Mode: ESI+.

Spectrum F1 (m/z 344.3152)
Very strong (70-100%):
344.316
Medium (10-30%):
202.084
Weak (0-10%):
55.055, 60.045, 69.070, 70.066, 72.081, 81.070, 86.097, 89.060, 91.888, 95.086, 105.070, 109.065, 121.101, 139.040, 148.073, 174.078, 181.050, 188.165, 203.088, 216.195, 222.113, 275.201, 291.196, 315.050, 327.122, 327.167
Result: Small ions: 139.040 C7H7O3+, 121.101 C9H13+, 109.065 C7H9O+, 105.070 C8H9+, 95.086 C7H11+, 89.060 C4H9O2+, 86.097 C5H12N+, 81.070 C6H9+, 72.081 C4H10N+, 70.066 C4H8N+, 69.070 C5H9+, 60.045 C2H6NO+, 55.055 C4H7+. Possible markers: 89.060 (polyethylene glycol unit), 86.097 (leucine or isoleucine immonium). No confident formula. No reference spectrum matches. Eluted at 3.3 min.

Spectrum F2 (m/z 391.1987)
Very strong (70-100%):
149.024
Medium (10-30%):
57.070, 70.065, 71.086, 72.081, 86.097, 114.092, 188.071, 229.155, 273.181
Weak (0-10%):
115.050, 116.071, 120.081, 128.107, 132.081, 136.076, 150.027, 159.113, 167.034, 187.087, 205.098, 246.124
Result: Ion formula probably C19H27N4O5+. Another ion of the same compound would help confirm this. Estimated probability 0.59. Eluted at 2.6 min.
Assigned peaks: 57.070 = C4H9+; 70.065 = C4H8N+; 71.086 = C5H11+; 72.081 = C4H10N+; 86.097 = C5H12N+; 114.092 = C6H12NO+; 115.050 = C4H7N2O2+; 116.071 = C5H10NO2+; 120.081 = C8H10N+; 128.107 = C7H14NO+; 132.081 = C9H10N+; 136.076 = C8H10NO+; 149.024 = C8H5O3+; 159.113 = C7H15N2O2+; 167.034 = C8H7O4+; 187.087 = C11H11N2O+; 188.071 = C11H10NO2+; 205.098 = C11H13N2O2+; 229.155 = C11H21N2O3+; 246.124 = C13H16N3O2+

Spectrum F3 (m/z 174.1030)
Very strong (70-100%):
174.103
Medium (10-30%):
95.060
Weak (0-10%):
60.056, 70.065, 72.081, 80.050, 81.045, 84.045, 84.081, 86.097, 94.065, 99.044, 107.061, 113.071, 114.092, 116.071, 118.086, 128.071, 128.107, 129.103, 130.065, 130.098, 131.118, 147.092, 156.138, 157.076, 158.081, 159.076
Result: Ion C10H12N3+, likely [M+H]+ of C10H11N3; structure open. Estimated probability 0.76. Eluted at 0.5 min.
Assigned peaks: 70.065 = C4H8N+; 80.050 = C5H6N+; 81.045 = C4H5N2+; 94.065 = C6H8N+; 95.060 = C5H7N2+; 107.061 = C6H7N2+; 130.065 = C9H8N+; 147.092 = C9H11N2+; 157.076 = C10H9N2+; 174.103 = C10H12N3+ (precursor)

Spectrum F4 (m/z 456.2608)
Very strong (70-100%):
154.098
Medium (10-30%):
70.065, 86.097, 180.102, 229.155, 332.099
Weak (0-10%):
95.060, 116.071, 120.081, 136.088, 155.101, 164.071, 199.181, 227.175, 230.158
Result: Small ions: 154.098 C7H12N3O+, 136.088 C7H10N3+, 120.081 C8H10N+, 95.060 C5H7N2+, 86.097 C5H12N+, 70.065 C4H8N+. Possible markers: 86.097 (leucine or isoleucine immonium), 70.065 (proline immonium). Formula candidates: C24H34N5O4+ (86% of fragment height). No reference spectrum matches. Eluted at 3.0 min.

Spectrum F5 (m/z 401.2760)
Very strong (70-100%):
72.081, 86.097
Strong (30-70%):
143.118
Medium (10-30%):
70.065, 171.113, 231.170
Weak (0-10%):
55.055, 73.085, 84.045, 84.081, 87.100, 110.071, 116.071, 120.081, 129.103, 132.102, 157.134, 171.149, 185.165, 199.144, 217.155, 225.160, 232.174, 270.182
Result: [M+H]+ of C19H36N4O5; a weak lead is CCC(C)C(NC(=O)C(NC(=O)C(C)NC(=O)C(N)C(C)C)C(C)C)C(=O)O or something close to it. Estimated probability 0.51. Eluted at 2.5 min.
Assigned peaks: 55.055 = C4H7+; 70.065 = C4H8N+; 72.081 = C4H10N+; 84.045 = C4H6NO+; 84.081 = C5H10N+; 86.097 = C5H12N+; 110.071 = C5H8N3+; 116.071 = C5H10NO2+; 120.081 = C8H10N+; 129.103 = C6H13N2O+; 132.102 = C6H14NO2+; 143.118 = C7H15N2O+; 157.134 = C8H17N2O+; 171.113 = C8H15N2O2+; 171.149 = C9H19N2O+; 185.165 = C10H21N2O+; 199.144 = C10H19N2O2+; 217.155 = C10H21N2O3+; 225.160 = C12H21N2O2+; 231.170 = C11H23N2O3+; 270.182 = C13H24N3O3+

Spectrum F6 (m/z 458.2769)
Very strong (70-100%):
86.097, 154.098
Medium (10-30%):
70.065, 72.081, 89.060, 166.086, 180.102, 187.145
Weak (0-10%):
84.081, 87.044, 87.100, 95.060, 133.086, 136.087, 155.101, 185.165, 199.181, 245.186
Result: Ion formula probably C24H36N5O4+. Another ion of the same compound would help confirm this. Estimated probability 0.73. Eluted at 3.0 min.
Assigned peaks: 70.065 = C4H8N+; 72.081 = C4H10N+; 84.081 = C5H10N+; 86.097 = C5H12N+; 87.044 = C4H7O2+; 95.060 = C5H7N2+; 136.087 = C7H10N3+; 154.098 = C7H12N3O+; 166.086 = C9H12NO2+; 180.102 = C10H14NO2+; 185.165 = C10H21N2O+; 187.145 = C9H19N2O2+; 199.181 = C11H23N2O+; 245.186 = C12H25N2O3+

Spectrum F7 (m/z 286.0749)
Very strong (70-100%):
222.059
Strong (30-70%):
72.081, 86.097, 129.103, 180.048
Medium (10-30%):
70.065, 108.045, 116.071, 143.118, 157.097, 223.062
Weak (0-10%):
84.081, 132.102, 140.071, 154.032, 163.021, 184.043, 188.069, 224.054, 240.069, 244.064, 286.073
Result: Ion formula probably C12H16NO5S+. Estimated probability 0.66. Eluted at 2.2 min.
Chance of each structure for C12H15NO5S [M+H]+: 0.07 faropenem, CC(O)C1C(=O)N2C(C(=O)O)=C(C3CCCO3)SC12; 0.03 CC1(C)C(=O)Nc2cc(CC(=O)O)ccc2S1(O)O; 0.90 something else
Assigned peaks: 70.065 = C4H8N+; 72.081 = C4H10N+; 84.081 = C5H10N+; 86.097 = C5H12N+; 108.045 = C6H6NO+; 116.071 = C5H10NO2+; 140.071 = C7H10NO2+; 154.032 = C7H8NOS+; 163.021 = C9H7OS+; 180.048 = C9H10NOS+; 184.043 = C8H10NO2S+; 222.059 = C11H12NO2S+; 240.069 = C11H14NO3S+; 244.064 = C10H14NO4S+; 286.073 = C12H16NO5S+ (precursor)

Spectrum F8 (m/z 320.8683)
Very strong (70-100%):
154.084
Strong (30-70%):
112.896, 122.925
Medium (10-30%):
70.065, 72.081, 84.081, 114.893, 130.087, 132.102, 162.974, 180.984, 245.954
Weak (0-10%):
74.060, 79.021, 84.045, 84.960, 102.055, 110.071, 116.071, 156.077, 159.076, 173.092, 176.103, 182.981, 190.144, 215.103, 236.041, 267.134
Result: Small ions: 116.071 C5H10NO2+, 110.071 C5H8N3+, 102.055 C4H8NO2+, 84.081 C5H10N+, 84.045 C4H6NO+, 74.060 C3H8NO+, 72.081 C4H10N+, 70.065 C4H8N+. Possible markers: 84.081 (lysine or pipecolate immonium), 70.065 (proline immonium). No confident formula. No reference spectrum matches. Eluted at 0.3 min.

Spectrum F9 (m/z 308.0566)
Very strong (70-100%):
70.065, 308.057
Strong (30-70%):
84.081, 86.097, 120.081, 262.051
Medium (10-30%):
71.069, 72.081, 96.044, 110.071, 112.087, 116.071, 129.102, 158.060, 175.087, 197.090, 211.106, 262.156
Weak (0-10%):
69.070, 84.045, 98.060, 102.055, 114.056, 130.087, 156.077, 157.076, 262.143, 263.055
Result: Losses from the precursor: CH2O2 to 262.051. Small ions: 158.060 C10H8NO+, 156.077 C6H10N3O2+, 130.087 C6H12NO2+, 129.102 C6H13N2O+, 116.071 C5H10NO2+, 114.056 C5H8NO2+, 112.087 C5H10N3+, 110.071 C5H8N3+, 102.055 C4H8NO2+, 98.060 C5H8NO+, 96.044 C5H6NO+, 86.097 C5H12N+, 84.081 C5H10N+, 84.045 C4H6NO+, 72.081 C4H10N+, 70.065 C4H8N+, 69.070 C5H9+. Possible markers: 86.097 (leucine or isoleucine immonium), 84.081 (lysine or pipecolate immonium), 70.065 (proline immonium). Formula candidates: C11H16Cl2N3O3+ (84% of fragment height). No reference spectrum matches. Eluted at 2.1 min.

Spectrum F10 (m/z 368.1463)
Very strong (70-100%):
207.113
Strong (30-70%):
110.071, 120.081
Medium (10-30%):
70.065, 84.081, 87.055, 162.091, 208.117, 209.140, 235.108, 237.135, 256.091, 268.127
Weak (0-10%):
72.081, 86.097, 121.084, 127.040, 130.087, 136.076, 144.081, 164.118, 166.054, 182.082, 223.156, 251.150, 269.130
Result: [M+H]+ of C16H21N3O7; probably Ser-Phe-Asp, NC(CO)C(=O)NC(Cc1ccccc1)C(=O)NC(CC(=O)O)C(=O)O or a near isomer. Estimated probability 0.73. Eluted at 0.7 min.
Chance of each structure for C16H21N3O7 [M+H]+: 0.73 Ser-Phe-Asp, NC(CO)C(=O)NC(Cc1ccccc1)C(=O)NC(CC(=O)O)C(=O)O; 0.27 something else
Assigned peaks: 70.065 = C4H8N+; 72.081 = C4H10N+; 84.081 = C5H10N+; 86.097 = C5H12N+; 87.055 = C3H7N2O+; 110.071 = C5H8N3+; 120.081 = C8H10N+; 127.040 = C6H7O3+; 130.087 = C6H12NO2+; 136.076 = C8H10NO+; 144.081 = C10H10N+; 162.091 = C10H12NO+; 164.118 = C9H14N3+; 182.082 = C9H12NO3+; 207.113 = C11H15N2O2+; 235.108 = C12H15N2O3+

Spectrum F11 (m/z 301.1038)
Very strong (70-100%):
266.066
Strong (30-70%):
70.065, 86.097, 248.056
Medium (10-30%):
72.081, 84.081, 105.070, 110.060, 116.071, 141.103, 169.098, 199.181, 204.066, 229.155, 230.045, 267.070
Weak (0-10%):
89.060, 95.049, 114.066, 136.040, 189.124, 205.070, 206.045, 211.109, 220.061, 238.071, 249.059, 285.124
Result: [M+NH4]+ of C12H13NO7; a weak lead is O=C(O)CCC(Nc1c(O)cccc1C(=O)O)C(=O)O or something close to it. Estimated probability 0.56. Eluted at 1.1 min.
Chance of each structure for C12H13NO7 [M+NH4]+: 0.27 O=C(O)CCC(Nc1c(O)cccc1C(=O)O)C(=O)O; 0.21 O=C(O)CCC(Nc1cc(C(=O)O)ccc1O)C(=O)O; 0.52 something else
Assigned peaks: 70.065 = C4H8N+; 72.081 = C4H10N+; 84.081 = C5H10N+; 86.097 = C5H12N+; 89.060 = C4H9O2+; 95.049 = C6H7O+; 105.070 = C8H9+; 110.060 = C6H8NO+; 116.071 = C5H10NO2+; 136.040 = C7H6NO2+; 141.103 = C7H13N2O+; 169.098 = C8H13N2O2+; 204.066 = C11H10NO3+; 206.045 = C10H8NO4+; 220.061 = C11H10NO4+; 230.045 = C12H8NO4+; 238.071 = C11H12NO5+; 248.056 = C12H10NO5+; 266.066 = C12H12NO6+

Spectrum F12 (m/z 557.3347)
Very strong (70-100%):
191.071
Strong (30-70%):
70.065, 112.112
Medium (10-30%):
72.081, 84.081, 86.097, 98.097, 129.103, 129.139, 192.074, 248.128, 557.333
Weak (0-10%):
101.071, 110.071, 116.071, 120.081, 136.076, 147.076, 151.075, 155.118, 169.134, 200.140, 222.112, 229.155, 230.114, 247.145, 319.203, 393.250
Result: Ion C30H45N4O6+, likely [M+H]+ of C30H44N4O6; structure open. Estimated probability 0.77. Eluted at 2.3 min.
Assigned peaks: 70.065 = C4H8N+; 72.081 = C4H10N+; 84.081 = C5H10N+; 86.097 = C5H12N+; 98.097 = C6H12N+; 101.071 = C4H9N2O+; 110.071 = C5H8N3+; 112.112 = C7H14N+; 116.071 = C5H10NO2+; 120.081 = C8H10N+; 129.103 = C6H13N2O+; 129.139 = C7H17N2+; 136.076 = C8H10NO+; 147.076 = C5H11N2O3+; 151.075 = C9H11O2+; 155.118 = C8H15N2O+; 169.134 = C9H17N2O+; 191.071 = C11H11O3+; 200.140 = C9H18N3O2+; 222.112 = C12H16NO3+; 229.155 = C11H21N2O3+; 230.114 = C9H16N3O4+; 247.145 = C14H19N2O2+; 248.128 = C14H18NO3+; 319.203 = C18H27N2O3+; 393.250 = C20H33N4O4+; 557.333 = C30H45N4O6+ (precursor)

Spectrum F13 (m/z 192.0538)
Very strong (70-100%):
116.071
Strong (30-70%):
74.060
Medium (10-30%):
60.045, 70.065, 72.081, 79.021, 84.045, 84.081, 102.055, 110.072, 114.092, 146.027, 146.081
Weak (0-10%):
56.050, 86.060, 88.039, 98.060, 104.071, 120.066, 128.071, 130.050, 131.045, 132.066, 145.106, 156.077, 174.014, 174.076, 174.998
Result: Small ions: 156.077 C6H10N3O2+, 128.071 C6H10NO2+, 116.071 C5H10NO2+, 110.072 C5H8N3+, 104.071 C4H10NO2+, 102.055 C4H8NO2+, 98.060 C5H8NO+, 88.039 C3H6NO2+, 86.060 C4H8NO+, 84.081 C5H10N+, 84.045 C4H6NO+, 74.060 C3H8NO+, 72.081 C4H10N+, 70.065 C4H8N+, 60.045 C2H6NO+, 56.050 C3H6N+. Possible markers: 84.081 (lysine or pipecolate immonium). No confident formula. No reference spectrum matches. Eluted at 0.3 min.

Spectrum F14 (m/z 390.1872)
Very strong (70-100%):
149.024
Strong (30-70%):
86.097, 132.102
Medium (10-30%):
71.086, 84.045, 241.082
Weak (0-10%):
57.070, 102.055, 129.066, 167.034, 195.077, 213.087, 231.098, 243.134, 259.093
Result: [M+H]+ of C16H27N3O8; a weak lead is Glu-Glu-Ile, CCC(C)C(NC(=O)C(CCC(=O)O)NC(=O)C(N)CCC(=O)O)C(=O)O or something close to it. Estimated probability 0.51. Eluted at 1.2 min.
Chance of each structure for C16H27N3O8 [M+H]+: 0.30 Glu-Glu-Leu, CC(C)CC(NC(=O)C(CCC(=O)O)NC(=O)C(N)CCC(=O)O)C(=O)O; 0.13 Glu-Glu-Ile, CCC(C)C(NC(=O)C(CCC(=O)O)NC(=O)C(N)CCC(=O)O)C(=O)O; 0.57 something else
Assigned peaks: 57.070 = C4H9+; 71.086 = C5H11+; 84.045 = C4H6NO+; 86.097 = C5H12N+; 102.055 = C4H8NO2+; 129.066 = C5H9N2O2+; 132.102 = C6H14NO2+; 149.024 = C8H5O3+; 167.034 = C8H7O4+; 195.077 = C9H11N2O3+; 213.087 = C9H13N2O4+; 231.098 = C9H15N2O5+; 241.082 = C10H13N2O5+; 243.134 = C11H19N2O4+; 259.093 = C10H15N2O6+

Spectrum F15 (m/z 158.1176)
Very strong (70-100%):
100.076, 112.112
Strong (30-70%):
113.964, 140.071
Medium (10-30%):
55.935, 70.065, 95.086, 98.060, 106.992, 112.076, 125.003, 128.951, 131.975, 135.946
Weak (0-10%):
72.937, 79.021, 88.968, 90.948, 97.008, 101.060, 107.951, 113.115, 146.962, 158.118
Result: Ion C8H16NO2+, likely [M+H]+ of C8H15NO2; structure open. Estimated probability 0.88. Eluted at 0.6 min.
Chance of each structure for C8H15NO2 [M+H]+: 0.47 2-aminooct-5-enoic acid, CCC=CCCC(N)C(=O)O; 0.53 something else
Assigned peaks: 70.065 = C4H8N+; 95.086 = C7H11+; 98.060 = C5H8NO+; 100.076 = C5H10NO+; 101.060 = C5H9O2+; 112.076 = C6H10NO+; 112.112 = C7H14N+; 158.118 = C8H16NO2+ (precursor)

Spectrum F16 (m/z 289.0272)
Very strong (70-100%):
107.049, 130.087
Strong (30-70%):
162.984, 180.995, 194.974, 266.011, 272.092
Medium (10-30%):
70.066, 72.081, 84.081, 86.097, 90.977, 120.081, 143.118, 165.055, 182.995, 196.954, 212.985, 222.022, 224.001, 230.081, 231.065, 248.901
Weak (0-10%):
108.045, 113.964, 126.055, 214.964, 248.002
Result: Small ions: 108.045 C6H6NO+, 107.049 C7H7O+, 86.097 C5H12N+, 84.081 C5H10N+, 72.081 C4H10N+, 70.066 C4H8N+. Possible markers: 86.097 (leucine or isoleucine immonium), 84.081 (lysine or pipecolate immonium). No confident formula. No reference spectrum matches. Eluted at 1.8 min.

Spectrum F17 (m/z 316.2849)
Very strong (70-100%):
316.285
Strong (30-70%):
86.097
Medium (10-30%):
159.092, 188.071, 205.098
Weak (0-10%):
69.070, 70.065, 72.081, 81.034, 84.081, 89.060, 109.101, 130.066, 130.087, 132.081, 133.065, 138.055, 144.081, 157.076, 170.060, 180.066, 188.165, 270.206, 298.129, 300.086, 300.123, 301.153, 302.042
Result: Ion formula probably C18H38NO3+. Eluted at 2.9 min.

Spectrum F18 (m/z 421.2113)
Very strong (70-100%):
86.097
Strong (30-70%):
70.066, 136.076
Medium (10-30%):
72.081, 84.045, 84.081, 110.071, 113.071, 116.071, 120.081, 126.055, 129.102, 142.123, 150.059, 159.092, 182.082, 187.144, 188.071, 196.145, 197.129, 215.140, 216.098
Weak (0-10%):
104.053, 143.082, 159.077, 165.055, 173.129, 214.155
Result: Small ions: 173.129 C8H17N2O2+, 159.092 C10H11N2+, 159.077 C6H11N2O3+, 143.082 C6H11N2O2+, 142.123 C8H16NO+, 136.076 C8H10NO+, 129.102 C6H13N2O+, 126.055 C6H8NO2+, 120.081 C8H10N+, 116.071 C5H10NO2+, 113.071 C5H9N2O+, 110.071 C5H8N3+, 86.097 C5H12N+, 84.081 C5H10N+, 84.045 C4H6NO+, 72.081 C4H10N+, 70.066 C4H8N+. Possible markers: 159.092 (tryptophan immonium), 136.076 (tyrosine immonium), 120.081 (phenylalanine immonium). Formula candidates: C17H33N4O6S+ (100% of fragment height). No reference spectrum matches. Eluted at 2.0 min.

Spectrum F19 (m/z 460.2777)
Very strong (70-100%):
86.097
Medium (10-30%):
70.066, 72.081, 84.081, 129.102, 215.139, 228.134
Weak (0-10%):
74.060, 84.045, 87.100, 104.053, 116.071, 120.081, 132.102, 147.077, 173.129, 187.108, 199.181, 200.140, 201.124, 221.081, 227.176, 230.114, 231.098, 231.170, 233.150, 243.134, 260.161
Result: Ion C20H38N5O7+, likely [M+H]+ of C20H37N5O7; structure open. This scan alone may not settle the call. Estimated probability 0.84. Eluted at 2.3 min.
Assigned peaks: 70.066 = C4H8N+; 72.081 = C4H10N+; 74.060 = C3H8NO+; 84.045 = C4H6NO+; 84.081 = C5H10N+; 86.097 = C5H12N+; 116.071 = C5H10NO2+; 120.081 = C8H10N+; 129.102 = C6H13N2O+; 132.102 = C6H14NO2+; 147.077 = C5H11N2O3+; 173.129 = C8H17N2O2+; 187.108 = C8H15N2O3+; 199.181 = C11H23N2O+; 200.140 = C9H18N3O2+; 201.124 = C9H17N2O3+; 215.139 = C10H19N2O3+; 221.081 = C12H13O4+; 227.176 = C12H23N2O2+; 228.134 = C10H18N3O3+; 230.114 = C9H16N3O4+; 231.098 = C9H15N2O5+; 231.170 = C11H23N2O3+; 233.150 = C10H21N2O4+; 243.134 = C11H19N2O4+; 260.161 = C11H22N3O4+
